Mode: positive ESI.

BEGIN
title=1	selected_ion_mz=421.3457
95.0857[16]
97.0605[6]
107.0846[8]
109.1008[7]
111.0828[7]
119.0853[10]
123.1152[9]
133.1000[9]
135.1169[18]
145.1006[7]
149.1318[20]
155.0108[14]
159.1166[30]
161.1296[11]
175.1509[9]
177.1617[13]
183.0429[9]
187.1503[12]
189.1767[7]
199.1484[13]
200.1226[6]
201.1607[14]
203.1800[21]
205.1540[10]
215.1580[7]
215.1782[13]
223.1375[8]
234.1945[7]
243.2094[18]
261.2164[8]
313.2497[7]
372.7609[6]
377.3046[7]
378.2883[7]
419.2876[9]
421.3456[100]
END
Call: Tentative composition C30H45O+. Eluted at 8.8 min.

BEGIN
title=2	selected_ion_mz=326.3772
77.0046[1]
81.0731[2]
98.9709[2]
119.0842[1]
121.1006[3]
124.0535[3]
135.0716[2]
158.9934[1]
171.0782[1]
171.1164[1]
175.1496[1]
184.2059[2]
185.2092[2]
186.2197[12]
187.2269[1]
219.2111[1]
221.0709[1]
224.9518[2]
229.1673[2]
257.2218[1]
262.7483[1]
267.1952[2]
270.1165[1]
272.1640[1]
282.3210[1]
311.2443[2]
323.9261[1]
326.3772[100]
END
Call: Tentative composition C22H48N+. Eluted at 8.8 min.

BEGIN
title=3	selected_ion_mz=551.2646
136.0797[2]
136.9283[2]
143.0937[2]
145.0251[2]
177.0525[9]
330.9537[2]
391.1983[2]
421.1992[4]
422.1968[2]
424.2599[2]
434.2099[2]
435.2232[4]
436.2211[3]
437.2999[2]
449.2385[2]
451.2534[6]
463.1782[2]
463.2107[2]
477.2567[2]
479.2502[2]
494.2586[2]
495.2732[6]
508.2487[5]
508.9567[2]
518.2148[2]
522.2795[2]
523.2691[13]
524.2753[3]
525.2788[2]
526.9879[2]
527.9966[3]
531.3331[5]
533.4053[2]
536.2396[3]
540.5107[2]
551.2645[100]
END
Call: Losses from the precursor: CO to 523.2691. Formula: undetermined. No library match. Eluted at 8.8 min.

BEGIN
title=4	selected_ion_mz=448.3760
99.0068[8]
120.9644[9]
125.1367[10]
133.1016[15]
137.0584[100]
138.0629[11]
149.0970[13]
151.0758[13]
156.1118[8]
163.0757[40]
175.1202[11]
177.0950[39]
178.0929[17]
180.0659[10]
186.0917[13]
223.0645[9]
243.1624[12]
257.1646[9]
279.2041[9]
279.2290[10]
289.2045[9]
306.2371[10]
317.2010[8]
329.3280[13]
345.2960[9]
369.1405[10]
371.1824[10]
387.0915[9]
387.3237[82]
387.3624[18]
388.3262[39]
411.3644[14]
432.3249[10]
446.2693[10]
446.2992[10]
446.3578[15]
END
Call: Tentative composition C28H50NO3+. A better scan would help confirm this. Eluted at 8.8 min.

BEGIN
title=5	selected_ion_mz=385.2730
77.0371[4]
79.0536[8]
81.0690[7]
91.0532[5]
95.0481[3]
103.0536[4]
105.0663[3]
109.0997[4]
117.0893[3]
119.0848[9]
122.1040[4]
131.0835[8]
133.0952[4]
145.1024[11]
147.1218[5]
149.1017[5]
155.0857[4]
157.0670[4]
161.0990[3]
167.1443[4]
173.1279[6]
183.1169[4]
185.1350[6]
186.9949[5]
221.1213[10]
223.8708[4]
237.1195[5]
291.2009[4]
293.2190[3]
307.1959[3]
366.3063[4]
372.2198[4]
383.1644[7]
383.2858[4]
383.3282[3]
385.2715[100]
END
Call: Tentative composition C25H37O3+. Eluted at 8.9 min.

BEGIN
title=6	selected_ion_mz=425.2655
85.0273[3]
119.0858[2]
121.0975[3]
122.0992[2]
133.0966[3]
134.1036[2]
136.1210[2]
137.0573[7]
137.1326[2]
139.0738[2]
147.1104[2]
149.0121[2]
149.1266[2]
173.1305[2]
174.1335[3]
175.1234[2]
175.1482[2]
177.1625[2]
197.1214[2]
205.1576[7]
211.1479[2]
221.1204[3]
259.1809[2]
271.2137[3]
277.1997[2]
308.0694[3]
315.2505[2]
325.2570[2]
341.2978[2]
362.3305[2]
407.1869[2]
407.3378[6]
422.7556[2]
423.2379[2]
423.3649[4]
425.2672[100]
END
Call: Small ions: 174.1335 C6H16N5O+, 133.0966 C5H13N2O2+. Formula: undetermined. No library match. Eluted at 9.0 min.

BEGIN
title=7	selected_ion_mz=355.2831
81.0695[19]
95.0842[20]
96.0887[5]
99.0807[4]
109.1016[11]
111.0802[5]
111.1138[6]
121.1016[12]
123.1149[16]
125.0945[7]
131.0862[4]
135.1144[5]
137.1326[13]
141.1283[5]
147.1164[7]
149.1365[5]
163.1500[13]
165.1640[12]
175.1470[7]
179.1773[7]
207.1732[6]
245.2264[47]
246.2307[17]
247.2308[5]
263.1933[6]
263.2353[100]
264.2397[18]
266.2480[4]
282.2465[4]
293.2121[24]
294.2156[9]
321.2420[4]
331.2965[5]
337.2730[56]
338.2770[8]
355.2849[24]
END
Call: The ion is C21H39O4+. A better scan would help confirm this. Eluted at 9.0 min.
Assigned peaks: 81.0695: C6H9+; 95.0842: C7H11+; 99.0807: C6H11O+; 109.1016: C8H13+; 111.0802: C7H11O+; 121.1016: C9H13+; 137.1326: C10H17+; 147.1164: C11H15+; 165.1640: C12H21+; 175.1470: C13H19+; 207.1732: C14H23O+; 263.2353: C18H31O+; 321.2420: C20H33O3+; 337.2730: C21H37O3+; 355.2849: C21H39O4+ (precursor)

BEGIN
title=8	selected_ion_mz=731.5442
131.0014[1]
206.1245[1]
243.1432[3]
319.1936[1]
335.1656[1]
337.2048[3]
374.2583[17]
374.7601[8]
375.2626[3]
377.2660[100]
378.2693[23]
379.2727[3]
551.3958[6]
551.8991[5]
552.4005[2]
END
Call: Probably MG 18:2, C21H38O4, as [2M+Na]+. This ion alone may not settle the call. Eluted at 9.0 min.
Assigned peaks: 374.2583: C27H34O+•

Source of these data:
Source: Mus musculus
Acquired on: maXis
Health: autism spectrum disorder model
Dataset: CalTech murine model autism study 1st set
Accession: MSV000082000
